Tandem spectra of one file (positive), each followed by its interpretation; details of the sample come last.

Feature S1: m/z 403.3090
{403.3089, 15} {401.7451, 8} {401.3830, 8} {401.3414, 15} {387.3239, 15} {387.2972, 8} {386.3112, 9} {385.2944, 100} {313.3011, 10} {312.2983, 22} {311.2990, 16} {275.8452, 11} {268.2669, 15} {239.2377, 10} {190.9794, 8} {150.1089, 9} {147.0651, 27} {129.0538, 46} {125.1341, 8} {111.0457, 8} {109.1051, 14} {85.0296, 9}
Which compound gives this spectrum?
Ion formula probably C22H43O6+. This scan alone may not settle the call. It comes off at 411 s.
Assigned peaks: 85.0296: C4H5O2+ | 111.0457: C6H7O2+ | 125.1341: C9H17+ | 129.0538: C6H9O3+ | 147.0651: C6H11O4+ | 239.2377: C16H31O+ (C6H12O5 lost) | 385.2944: C22H41O5+ (H2O lost) | 403.3089: C22H43O6+ precursor

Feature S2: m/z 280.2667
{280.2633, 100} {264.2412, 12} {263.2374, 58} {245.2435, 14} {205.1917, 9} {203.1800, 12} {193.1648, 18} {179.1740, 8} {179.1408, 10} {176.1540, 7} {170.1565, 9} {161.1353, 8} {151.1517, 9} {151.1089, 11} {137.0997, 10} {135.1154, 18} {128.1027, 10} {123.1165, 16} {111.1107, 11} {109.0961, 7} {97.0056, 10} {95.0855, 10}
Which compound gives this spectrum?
Ion formula probably C18H34NO+. This scan alone may not settle the call. It comes off at 407 s.

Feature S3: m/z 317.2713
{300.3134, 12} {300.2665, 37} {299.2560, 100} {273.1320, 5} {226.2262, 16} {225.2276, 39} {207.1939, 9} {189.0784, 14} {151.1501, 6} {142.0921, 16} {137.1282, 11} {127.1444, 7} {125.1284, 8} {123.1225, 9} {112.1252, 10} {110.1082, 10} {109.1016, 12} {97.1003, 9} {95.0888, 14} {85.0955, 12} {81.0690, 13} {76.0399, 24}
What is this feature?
Likely formula C18H36O4 ([M+H]+, ion C18H37O4+). It comes off at 406 s.
Assigned peaks: 81.0690: C6H9+ | 97.1003: C7H13+ | 109.1016: C8H13+ | 151.1501: C11H19+ (C7H18O4 lost) | 299.2560: C18H35O3+ (H2O lost)

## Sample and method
Source: Homo sapiens
MS platform: maXis
Clinical group: healthy
Extract: ethanol-water 1:1
Method: C18 reverse phase, ESI positive, maXis
Material: facial skin swab
Dataset: Shiseido skin samples
Accession: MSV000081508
